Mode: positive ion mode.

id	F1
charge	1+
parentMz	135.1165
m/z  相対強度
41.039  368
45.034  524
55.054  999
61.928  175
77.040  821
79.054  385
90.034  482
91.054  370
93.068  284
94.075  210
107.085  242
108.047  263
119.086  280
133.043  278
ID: Ion formula C10H15+; adduct and structure open. tR 399 s.

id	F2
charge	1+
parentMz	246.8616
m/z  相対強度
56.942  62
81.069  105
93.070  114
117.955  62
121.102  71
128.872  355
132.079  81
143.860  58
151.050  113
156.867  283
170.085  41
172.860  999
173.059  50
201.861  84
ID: Likely inorganic or metal-containing ion. tR 396 s.

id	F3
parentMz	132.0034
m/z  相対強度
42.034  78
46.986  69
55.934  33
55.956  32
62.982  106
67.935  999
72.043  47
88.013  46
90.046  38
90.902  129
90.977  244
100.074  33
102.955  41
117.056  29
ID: Likely inorganic or metal-containing ion. tR 398 s.

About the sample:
Organism: Homo sapiens
Mass spectrometer: 6545 Q-TOF LC/MS
Sample metadata: dose: 5 uL injection; method: reversed-phase LC
Project: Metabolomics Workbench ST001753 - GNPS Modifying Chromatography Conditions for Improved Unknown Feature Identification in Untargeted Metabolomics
Tags: GNPS
